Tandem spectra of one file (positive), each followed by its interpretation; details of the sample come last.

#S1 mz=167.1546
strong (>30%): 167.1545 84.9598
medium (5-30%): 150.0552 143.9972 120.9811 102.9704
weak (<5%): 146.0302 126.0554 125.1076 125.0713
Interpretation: Ion formula probably C10H19N2+. Possibly formed in the source. Some main peaks are unassigned, so the spectrum may be mixed. RT 2.5 min.

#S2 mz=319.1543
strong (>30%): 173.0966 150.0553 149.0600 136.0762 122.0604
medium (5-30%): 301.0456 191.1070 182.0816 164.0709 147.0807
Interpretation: Ion C18H23O5+, likely [M+H]+ of C18H22O5; structure open. Some main peaks are unassigned, so the spectrum may be mixed. RT 2.5 min.

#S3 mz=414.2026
strong (>30%): 273.1235 [C15H17N2O3+]
medium (5-30%): 414.2037 [C22H28N3O5+ (precursor)] 381.1921 277.1193 [C14H17N2O4+] 274.1274 260.0918 [C14H14NO4+] 255.1133 [C15H15N2O2+] 138.0921 [C8H12NO+] 89.0599 70.0656 [C4H8N+]
Interpretation: Ion formula probably C22H28N3O5+. This ion alone may not settle the call. RT 2.5 min.

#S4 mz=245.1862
strong (>30%): 228.1019 182.0968 146.1179 [C7H16NO2+ (C5H9NO lost)] 121.1015 [C9H13+] 86.0965 [C5H12N+] 72.0811 [C4H10N+]
medium (5-30%): 193.1230 191.1073 168.0811 163.1120 [C11H15O+ (CH10N2O2 lost)]
Interpretation: Ion C12H25N2O3+, likely [M+H]+ of C12H24N2O3; structure open. Likely class: Carboxylic acids and derivatives. This scan alone may not settle the call. RT 2.6 min.

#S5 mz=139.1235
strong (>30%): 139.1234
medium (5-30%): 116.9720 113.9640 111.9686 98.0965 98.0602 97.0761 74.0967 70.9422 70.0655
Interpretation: Ion formula probably C8H15N2+. This spectrum alone may not be enough to confirm it. RT 2.6 min.

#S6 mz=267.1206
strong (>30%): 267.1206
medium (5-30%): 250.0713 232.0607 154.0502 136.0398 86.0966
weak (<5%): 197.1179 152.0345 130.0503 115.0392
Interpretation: Small ions: 130.0503 C5H8NO3+, 115.0392 C5H7O3+, 86.0966 C5H12N+. RT 2.6 min.

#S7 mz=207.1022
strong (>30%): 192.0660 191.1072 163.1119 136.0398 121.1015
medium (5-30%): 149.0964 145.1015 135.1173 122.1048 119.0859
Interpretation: Ion formula probably C12H15O3+. RT 2.6 min.

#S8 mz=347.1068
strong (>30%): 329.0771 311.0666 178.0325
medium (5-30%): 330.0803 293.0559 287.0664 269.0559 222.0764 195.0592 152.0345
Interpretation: Reads as calcium adduct ion (CaC11H23N4O4S+). RT 2.6 min.

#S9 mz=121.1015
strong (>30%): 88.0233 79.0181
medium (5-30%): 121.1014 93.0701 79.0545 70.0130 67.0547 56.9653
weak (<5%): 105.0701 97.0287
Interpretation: Ion formula C9H13+; adduct and structure open. Possibly formed in the source. Some main peaks are unassigned, so the spectrum may be mixed. RT 2.6 min.

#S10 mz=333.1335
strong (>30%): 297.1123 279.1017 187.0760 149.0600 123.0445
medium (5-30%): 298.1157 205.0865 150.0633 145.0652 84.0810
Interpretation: Mass differences fit 2 H2O to 297.1123, 3 H2O to 279.1017, C6H10O4 to 187.0760. Small ions: 123.0445 C7H7O2+, 84.0810 C5H10N+. RT 2.6 min.

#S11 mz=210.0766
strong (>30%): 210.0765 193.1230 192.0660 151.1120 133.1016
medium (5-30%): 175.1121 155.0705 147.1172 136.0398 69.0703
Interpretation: Ion formula C10H12NO4+; adduct and structure open. This scan alone may not settle the call. Some main peaks are unassigned, so the spectrum may be mixed. RT 2.6 min.

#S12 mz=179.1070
strong (>30%): 119.0858 [C9H11+ (C2H4O2 lost)]
medium (5-30%): 179.1070 [C11H15O2+ (precursor)] 161.0963 [C11H13O+ (H2O lost)] 137.0966 [C9H13O+ (C2H2O lost)] 133.1016 [C10H13+ (CH2O2 lost)] 129.9791 120.0891 117.0701 [C9H9+ (C2H6O2 lost)] 111.9686 91.0543 [C7H7+ (C4H8O2 lost)]
Interpretation: Ion C11H15O2+, likely [M+H]+ of C11H14O2; structure open. RT 2.7 min.

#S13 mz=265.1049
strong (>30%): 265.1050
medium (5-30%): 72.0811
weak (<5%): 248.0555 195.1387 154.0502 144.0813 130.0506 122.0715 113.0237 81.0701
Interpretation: Small ions: 144.0813 C10H10N+, 130.0506 C5H8NO3+, 122.0715 C6H8N3+, 113.0237 C5H5O3+, 81.0701 C6H9+, 72.0811 C4H10N+. RT 2.7 min.

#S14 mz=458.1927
strong (>30%): 321.1083 [C15H17N2O6+] 317.1134 [C16H17N2O5+] 299.1028 [C16H15N2O4+] 138.0918 [C8H12NO+]
medium (5-30%): 318.1168 304.0818 [C15H14NO6+] 286.0713 [C15H12NO5+] 168.0657 [C8H10NO3+] 139.0950 124.0760 [C7H10NO+]
Interpretation: Ion formula probably C23H28N3O7+. RT 2.7 min.

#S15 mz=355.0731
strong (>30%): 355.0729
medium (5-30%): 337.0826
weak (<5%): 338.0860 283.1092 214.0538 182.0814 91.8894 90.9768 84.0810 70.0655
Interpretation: Ion formula C16H16N2NaO4S+; adduct and structure open. This ion alone may not settle the call. RT 2.7 min.

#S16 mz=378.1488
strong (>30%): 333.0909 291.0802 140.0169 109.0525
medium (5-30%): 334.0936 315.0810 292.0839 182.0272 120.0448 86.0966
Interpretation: Ranked ion formulas (unconfirmed): C18H24N3O4S+ 0.76. The first would be C18H23N3O4S as [M+H]+. Under C18H24N3O4S+: fragment formulas: 333.0909 C16H17N2O4S+, 315.0810 C16H15N2O3S+, 291.0802 C14H15N2O3S+, 182.0272 C8H8NO2S+, 140.0169 C6H6NOS+, 120.0448 C7H6NO+, 86.0966 C5H12N+. Mass differences fit C2H7N to 333.0909. RT 2.7 min.

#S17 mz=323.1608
strong (>30%): 182.0817 [C9H12NO3+] 164.0707 [C9H10NO2+]
medium (5-30%): 183.0851 165.0742 136.0760 [C8H10NO+] 124.0761 [C7H10NO+]
weak (<5%): 279.1129 262.0449 251.1182 125.0794
Interpretation: Ion formula probably C16H23N2O5+. RT 2.7 min.

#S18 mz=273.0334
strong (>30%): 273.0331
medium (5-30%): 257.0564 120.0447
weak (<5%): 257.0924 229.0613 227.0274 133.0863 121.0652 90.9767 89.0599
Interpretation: Ion formula probably C13H9N2O3S+. This scan alone may not settle the call. RT 2.7 min.

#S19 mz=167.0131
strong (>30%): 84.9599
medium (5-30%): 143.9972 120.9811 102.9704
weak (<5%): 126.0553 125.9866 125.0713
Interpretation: Likely inorganic or metal-containing ion. RT 2.7 min.

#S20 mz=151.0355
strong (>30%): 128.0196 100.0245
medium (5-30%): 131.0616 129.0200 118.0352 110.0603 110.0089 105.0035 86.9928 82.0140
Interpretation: Reads as magnesium adduct ion (MgC5H7N2O2+). RT 2.7 min.

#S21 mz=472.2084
strong (>30%): 317.1134 [C16H17N2O5+]
medium (5-30%): 335.1241 [C16H19N2O6+] 318.1169 299.1028 [C16H15N2O4+] 124.0760 [C7H10NO+]
weak (<5%): 300.1067 182.0817 138.0917 [C8H12NO+]
Interpretation: Ion formula probably C24H30N3O7+. RT 2.7 min.

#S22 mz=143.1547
strong (>30%): 114.1154 100.1122 [C6H14N+ (C2H5N lost)] 84.9599
medium (5-30%): 143.1546 [C8H19N2+ (precursor)] 121.9664 120.0239 115.1187 102.9704 85.0762 [C4H9N2+ (C4H10 lost)] 72.0811 [C4H10N+ (C4H9N lost)]
Interpretation: Ion C8H19N2+, likely [M+H]+ of C8H18N2; structure open. RT 2.7 min.

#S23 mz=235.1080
strong (>30%): 235.1079 [C12H15N2O3+ (precursor)] 217.0974 [C12H13N2O2+ (H2O lost)] 191.0820 [C10H11N2O2+ (C2H4O lost)]
medium (5-30%): 218.1009 189.1027 [C11H13N2O+ (CH2O2 lost)] 147.0921 [C9H11N2+ (C3H4O3 lost)]
weak (<5%): 192.0853 173.0714 161.1074 [C10H13N2+ (C2H2O3 lost)] 90.9767
Interpretation: [M+H]+ of C12H14N2O3; best candidate, uncertain: 4-(2-hydroxyethyl)-6,7-dimethyl-1H-quinoxaline-2,3-dione, Cc1cc2[nH]c(=O)c(=O)n(CCO)c2cc1C. RT 2.8 min.
Candidates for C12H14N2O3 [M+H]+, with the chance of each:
4-(2-hydroxyethyl)-6,7-dimethyl-1H-quinoxaline-2,3-dione, Cc1cc2[nH]c(=O)c(=O)n(CCO)c2cc1C, p=56%
not listed, p=44%

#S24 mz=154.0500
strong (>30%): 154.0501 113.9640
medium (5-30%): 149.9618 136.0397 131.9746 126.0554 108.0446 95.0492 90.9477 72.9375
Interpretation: Ion C7H8NO3+, likely [M+H]+ of C7H7NO3; structure open. RT 2.8 min.

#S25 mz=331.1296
strong (>30%): 331.1291 [C17H19N2O5+ (precursor)] 313.1186 [C17H17N2O4+ (H2O lost)]
medium (5-30%): 315.1232 314.1215 296.1121 295.1083 [C17H15N2O3+ (2 H2O lost)] 178.0325 149.0602 [C9H9O2+] 108.0810 [C7H10N+] 91.8881
Interpretation: Ion C17H19N2O5+, likely [M+H]+ of C17H18N2O5; structure open. This scan alone may not settle the call. RT 2.8 min.

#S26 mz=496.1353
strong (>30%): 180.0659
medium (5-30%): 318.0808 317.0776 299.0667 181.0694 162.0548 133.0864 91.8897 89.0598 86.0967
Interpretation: Small ions: 133.0864 C6H13O3+, 89.0598 C4H9O2+, 86.0967 C5H12N+. RT 2.9 min.

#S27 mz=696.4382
strong (>30%): 133.0863 [C6H13O3+] 89.0598 [C4H9O2+]
medium (5-30%): 177.1125 [C8H17O4+] 87.0442 [C4H7O2+]
weak (<5%): 134.0900 131.0708 117.0915 107.0706 91.8891 90.0633
Interpretation: [M+NH4]+ of C30H62O16, probably HO-PEG15-OH, OCCOCCOCCOCCOCCOCCOCCOCCOCCOCCOCCOCCOCCOCCOCCO. Likely class: Organooxygen compounds. RT 2.9 min.
Candidates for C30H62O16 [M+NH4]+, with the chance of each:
HO-PEG15-OH, OCCOCCOCCOCCOCCOCCOCCOCCOCCOCCOCCOCCOCCOCCOCCO, p=89%
not listed, p=11%

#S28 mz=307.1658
strong (>30%): 191.0707 [C11H11O3+] 123.0443 [C7H7O2+] 100.0758 [C5H10NO+]
medium (5-30%): 182.0817 [C9H12NO3+] 164.0706 [C9H10NO2+] 149.0601 [C9H9O2+] 145.0649 [C10H9O+] 138.0918 [C8H12NO+] 124.0762 [C7H10NO+]
weak (<5%): 248.0654
Interpretation: Ion formula probably C16H23N2O4+. RT 2.9 min.

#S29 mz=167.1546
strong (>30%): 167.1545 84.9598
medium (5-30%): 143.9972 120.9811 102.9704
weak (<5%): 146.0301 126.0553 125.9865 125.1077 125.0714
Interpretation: Ion formula probably C10H19N2+. This spectrum alone may not be enough to confirm it. Some main peaks are unassigned, so the spectrum may be mixed. RT 2.9 min.

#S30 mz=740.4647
strong (>30%): 133.0863 [C6H13O3+] 89.0598 [C4H9O2+]
medium (5-30%): 177.1125 [C8H17O4+] 87.0442 [C4H7O2+]
weak (<5%): 394.9814 131.0708 [C6H11O3+] 117.9931 117.0910 91.8894 90.0631
Interpretation: [M+NH4]+ of C32H66O17, probably HO-PEG16-OH, OCCOCCOCCOCCOCCOCCOCCOCCOCCOCCOCCOCCOCCOCCOCCOCCO. Likely class: Organooxygen compounds. RT 2.9 min.
Candidates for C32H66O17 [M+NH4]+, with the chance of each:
HO-PEG16-OH, OCCOCCOCCOCCOCCOCCOCCOCCOCCOCCOCCOCCOCCOCCOCCOCCO, p=83%
not listed, p=17%

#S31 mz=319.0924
strong (>30%): 319.0926 [C15H15N2O6+ (precursor)] 301.0820 [C15H13N2O5+ (H2O lost)] 123.0443 [C7H7O2+]
medium (5-30%): 285.1243 283.0718 [C15H11N2O4+ (2 H2O lost)] 165.0548 [C9H9O3+] 154.0502 [C7H8NO3+] 136.0398 [C7H6NO2+] 89.0598 [C4H9O2+] 59.0496 [C3H7O+]
Interpretation: Ion C15H15N2O6+, likely [M+H]+ of C15H14N2O6; structure open. This scan alone may not settle the call. RT 3.0 min.

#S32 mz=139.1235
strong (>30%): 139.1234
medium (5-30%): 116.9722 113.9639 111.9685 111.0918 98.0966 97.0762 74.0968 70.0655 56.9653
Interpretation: Ion formula probably C8H15N2+. This scan alone may not settle the call. RT 3.0 min.

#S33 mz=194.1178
strong (>30%): 194.1181 [C11H16NO2+ (precursor)] 135.1172 [C10H15+ (CHNO2 lost)] 89.0598
medium (5-30%): 178.0503 172.9778 170.9733 149.9617 149.0601 [C9H9O2+ (C2H7N lost)] 135.0444 [C8H7O2+ (C3H9N lost)] 133.0864
Interpretation: Ion C11H16NO2+, likely [M+H]+ of C11H15NO2; structure open. This scan alone may not settle the call. RT 3.0 min.

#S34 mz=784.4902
strong (>30%): 133.0863 [C6H13O3+] 89.0598 [C4H9O2+]
medium (5-30%): 177.1126 [C8H17O4+] 90.0630 87.0441 [C4H7O2+]
weak (<5%): 634.7989 518.4609 193.8623 131.0706 [C6H11O3+] 91.8885
Interpretation: [M+NH4]+ of C34H70O18, probably HO-PEG17-OH, OCCOCCOCCOCCOCCOCCOCCOCCOCCOCCOCCOCCOCCOCCOCCOCCOCCO. Likely class: Organooxygen compounds. RT 3.0 min.
Candidates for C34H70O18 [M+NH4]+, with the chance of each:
HO-PEG17-OH, OCCOCCOCCOCCOCCOCCOCCOCCOCCOCCOCCOCCOCCOCCOCCOCCOCCO, p=85%
not listed, p=15%

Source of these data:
Species: Homo sapiens
Acquired on: Q Exactive
Study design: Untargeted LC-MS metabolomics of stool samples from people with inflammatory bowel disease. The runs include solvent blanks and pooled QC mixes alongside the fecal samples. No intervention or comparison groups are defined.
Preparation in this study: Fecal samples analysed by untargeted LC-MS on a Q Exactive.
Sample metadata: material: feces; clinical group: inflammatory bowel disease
Dataset: IBD Stool Samples Metabolomics
Repository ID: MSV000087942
